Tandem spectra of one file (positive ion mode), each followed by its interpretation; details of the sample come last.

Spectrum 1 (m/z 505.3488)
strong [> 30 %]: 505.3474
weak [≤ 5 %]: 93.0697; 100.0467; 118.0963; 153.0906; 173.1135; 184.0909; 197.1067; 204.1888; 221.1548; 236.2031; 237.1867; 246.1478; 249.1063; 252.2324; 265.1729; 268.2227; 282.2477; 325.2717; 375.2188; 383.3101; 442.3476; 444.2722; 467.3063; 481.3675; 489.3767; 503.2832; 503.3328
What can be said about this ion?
Ion formula probably C30H49O6+. A better scan would help confirm this. RT 8.2 min.

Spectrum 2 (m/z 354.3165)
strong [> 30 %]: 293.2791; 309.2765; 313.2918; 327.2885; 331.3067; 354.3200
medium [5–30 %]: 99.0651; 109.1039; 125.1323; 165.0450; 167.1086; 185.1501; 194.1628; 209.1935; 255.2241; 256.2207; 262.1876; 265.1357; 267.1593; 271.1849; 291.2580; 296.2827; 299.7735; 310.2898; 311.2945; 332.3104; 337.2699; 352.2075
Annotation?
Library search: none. No formula scored well. By mass alone: 125.1323 C9H17+, 99.0651 C3H7N4+. RT 8.3 min.

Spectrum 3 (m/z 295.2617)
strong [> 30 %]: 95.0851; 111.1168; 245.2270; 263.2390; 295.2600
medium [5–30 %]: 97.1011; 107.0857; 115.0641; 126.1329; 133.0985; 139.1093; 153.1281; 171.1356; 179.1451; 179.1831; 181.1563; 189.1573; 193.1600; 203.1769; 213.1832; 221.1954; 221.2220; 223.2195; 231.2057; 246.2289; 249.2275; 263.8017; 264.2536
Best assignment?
Likely formula C19H34O2 ([M+H]+, ion C19H35O2+). RT 8.2 min.

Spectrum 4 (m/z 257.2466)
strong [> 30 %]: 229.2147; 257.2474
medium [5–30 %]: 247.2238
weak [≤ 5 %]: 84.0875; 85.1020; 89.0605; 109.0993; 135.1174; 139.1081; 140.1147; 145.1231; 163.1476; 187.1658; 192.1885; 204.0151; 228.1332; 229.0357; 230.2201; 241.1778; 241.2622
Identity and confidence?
[M+H]+ of C16H32O2; a weak lead is Ethyl myristate, CCCCCCCCCCCCCC(=O)OCC or something close to it. Likely class: Fatty Acyls. RT 8.3 min.
Annotated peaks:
135.1174: C10H15+
229.2147: C14H29O2+ loss of C2H4
257.2474: precursor
Structure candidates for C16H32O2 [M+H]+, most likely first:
Ethyl myristate, CCCCCCCCCCCCCC(=O)OCC (0.67)
something else (0.33)

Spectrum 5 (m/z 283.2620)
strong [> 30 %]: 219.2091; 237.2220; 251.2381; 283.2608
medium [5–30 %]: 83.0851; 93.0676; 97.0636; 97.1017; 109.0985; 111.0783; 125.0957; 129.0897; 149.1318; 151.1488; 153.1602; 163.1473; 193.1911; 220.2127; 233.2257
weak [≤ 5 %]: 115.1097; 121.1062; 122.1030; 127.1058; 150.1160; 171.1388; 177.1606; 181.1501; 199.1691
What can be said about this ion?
Composition C18H35O2+; not identified further. A better scan would help confirm this. RT 8.3 min.
Annotated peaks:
83.0851: C6H11+
97.0636: C6H9O+
97.1017: C7H13+
125.0957: C8H13O+
129.0897: C7H13O2+
149.1318: C11H17+
151.1488: C11H19+
171.1388: C10H19O2+
199.1691: C12H23O2+ loss of C6H12
219.2091: C16H27+ loss of C2H8O2
233.2257: C17H29+ loss of CH6O2
237.2220: C16H29O+ loss of C2H6O
251.2381: C17H31O+ loss of CH4O
283.2608: precursor

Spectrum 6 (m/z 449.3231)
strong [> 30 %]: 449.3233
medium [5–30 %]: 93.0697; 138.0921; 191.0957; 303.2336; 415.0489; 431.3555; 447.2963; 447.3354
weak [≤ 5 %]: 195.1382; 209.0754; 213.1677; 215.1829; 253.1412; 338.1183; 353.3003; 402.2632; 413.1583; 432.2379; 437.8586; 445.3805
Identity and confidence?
Ion formula probably C25H46NaO5+. Another ion of the same compound would help confirm this. RT 8.3 min.

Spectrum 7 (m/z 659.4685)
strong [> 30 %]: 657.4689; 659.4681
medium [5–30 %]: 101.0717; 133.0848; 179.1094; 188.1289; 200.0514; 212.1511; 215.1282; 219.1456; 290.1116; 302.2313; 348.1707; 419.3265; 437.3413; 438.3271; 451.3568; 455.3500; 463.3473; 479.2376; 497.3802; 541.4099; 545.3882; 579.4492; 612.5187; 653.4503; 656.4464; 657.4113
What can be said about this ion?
Ion formula probably C34H68NaO10+. Another ion of the same compound would help confirm this. RT 8.2 min.

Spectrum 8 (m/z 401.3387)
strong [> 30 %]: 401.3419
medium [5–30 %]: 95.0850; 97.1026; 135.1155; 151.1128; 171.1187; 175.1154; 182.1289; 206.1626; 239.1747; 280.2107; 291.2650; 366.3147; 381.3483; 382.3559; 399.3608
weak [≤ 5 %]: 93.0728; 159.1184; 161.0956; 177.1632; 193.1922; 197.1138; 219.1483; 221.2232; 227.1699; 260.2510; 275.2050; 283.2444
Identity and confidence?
Ion formula probably C27H45O2+. A better scan would help confirm this. RT 8.2 min.

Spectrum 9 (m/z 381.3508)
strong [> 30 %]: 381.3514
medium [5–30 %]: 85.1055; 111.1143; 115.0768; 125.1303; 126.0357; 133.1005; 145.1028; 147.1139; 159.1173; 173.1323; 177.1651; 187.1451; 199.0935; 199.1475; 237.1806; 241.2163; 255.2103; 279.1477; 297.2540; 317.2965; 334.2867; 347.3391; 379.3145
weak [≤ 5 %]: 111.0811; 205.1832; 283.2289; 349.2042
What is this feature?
Ion formula probably C28H45+. A better scan would help confirm this. RT 8.2 min.

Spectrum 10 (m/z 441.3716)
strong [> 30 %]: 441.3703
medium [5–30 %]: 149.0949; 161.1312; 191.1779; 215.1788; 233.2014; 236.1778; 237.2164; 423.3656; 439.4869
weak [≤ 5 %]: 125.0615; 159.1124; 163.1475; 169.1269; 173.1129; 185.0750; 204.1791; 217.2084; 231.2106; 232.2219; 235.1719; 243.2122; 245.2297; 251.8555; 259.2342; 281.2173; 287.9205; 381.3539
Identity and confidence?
Composition C30H49O2+; not identified further. RT 8.2 min.

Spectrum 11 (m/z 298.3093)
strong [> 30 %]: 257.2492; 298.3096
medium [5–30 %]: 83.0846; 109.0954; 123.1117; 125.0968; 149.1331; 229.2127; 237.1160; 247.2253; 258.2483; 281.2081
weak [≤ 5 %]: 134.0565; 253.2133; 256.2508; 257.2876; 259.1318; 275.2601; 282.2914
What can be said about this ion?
Ion formula probably C19H40NO+. Some main peaks are unassigned, so the spectrum may be mixed. RT 8.3 min.

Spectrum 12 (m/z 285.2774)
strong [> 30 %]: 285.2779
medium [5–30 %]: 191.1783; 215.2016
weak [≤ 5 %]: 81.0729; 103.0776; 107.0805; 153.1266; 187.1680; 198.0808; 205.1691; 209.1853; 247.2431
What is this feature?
Likely formula C18H36O2 ([M+H]+, ion C18H37O2+). RT 8.2 min.

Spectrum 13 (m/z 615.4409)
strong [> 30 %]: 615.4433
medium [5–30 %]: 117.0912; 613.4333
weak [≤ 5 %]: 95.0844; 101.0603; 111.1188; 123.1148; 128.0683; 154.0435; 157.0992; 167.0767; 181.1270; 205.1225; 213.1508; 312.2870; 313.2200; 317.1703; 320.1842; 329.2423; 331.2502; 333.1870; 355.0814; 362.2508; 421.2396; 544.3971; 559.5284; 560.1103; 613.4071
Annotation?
Ion formula probably C34H63O9+. A better scan would help confirm this. RT 8.2 min.

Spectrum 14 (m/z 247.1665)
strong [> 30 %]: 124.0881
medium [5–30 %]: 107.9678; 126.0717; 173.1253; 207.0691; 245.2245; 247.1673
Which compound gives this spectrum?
Composition C12H19N6+; not identified further. A better scan would help confirm this. RT 8.3 min.

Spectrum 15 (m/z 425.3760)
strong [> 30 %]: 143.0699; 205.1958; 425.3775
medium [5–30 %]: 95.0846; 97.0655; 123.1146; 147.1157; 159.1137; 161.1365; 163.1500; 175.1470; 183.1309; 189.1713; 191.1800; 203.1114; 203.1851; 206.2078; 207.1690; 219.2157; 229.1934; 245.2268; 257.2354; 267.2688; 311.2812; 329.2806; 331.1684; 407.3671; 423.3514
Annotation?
Composition C30H49O+; not identified further. RT 8.3 min.

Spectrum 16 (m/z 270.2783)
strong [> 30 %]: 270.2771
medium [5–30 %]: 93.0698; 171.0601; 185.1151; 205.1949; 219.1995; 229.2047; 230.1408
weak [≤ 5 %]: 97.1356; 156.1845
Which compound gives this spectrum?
Composition C17H36NO+; not identified further. A better scan would help confirm this. RT 8.3 min.

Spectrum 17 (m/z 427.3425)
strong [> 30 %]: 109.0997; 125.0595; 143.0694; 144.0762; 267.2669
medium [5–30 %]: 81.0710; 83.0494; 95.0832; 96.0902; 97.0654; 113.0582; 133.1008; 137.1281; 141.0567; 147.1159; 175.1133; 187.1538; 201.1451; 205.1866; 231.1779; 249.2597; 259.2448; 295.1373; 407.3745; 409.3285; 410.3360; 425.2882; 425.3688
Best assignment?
Ion formula probably C25H47O5+. A better scan would help confirm this. RT 8.3 min.

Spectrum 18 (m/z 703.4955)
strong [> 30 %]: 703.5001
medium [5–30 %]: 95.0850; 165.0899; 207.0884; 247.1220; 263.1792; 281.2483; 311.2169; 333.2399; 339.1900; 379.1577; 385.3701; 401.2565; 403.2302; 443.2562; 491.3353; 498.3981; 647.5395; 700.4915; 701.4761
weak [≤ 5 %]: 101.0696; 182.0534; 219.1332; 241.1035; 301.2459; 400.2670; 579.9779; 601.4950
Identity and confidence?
Ion formula probably C36H72NaO11+. Another ion of the same compound would help confirm this. RT 8.2 min.

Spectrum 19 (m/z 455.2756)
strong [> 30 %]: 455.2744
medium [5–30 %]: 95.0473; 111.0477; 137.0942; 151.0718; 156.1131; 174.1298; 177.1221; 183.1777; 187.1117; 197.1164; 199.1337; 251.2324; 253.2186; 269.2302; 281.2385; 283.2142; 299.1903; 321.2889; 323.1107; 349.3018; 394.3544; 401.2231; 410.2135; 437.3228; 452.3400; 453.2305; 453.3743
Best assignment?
Ion formula probably C26H40NaO5+. Another ion of the same compound would help confirm this. RT 8.2 min.

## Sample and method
Sample origin: Homo sapiens
MS platform: maXis
Preparation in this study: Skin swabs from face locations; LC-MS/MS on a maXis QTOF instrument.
Treatment: Colgate facial cleanser
Time: day 1, 24 hours after first use
Material: facial skin swab
Project: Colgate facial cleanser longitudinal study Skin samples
Tags: Facial cleanser, skin, temporal
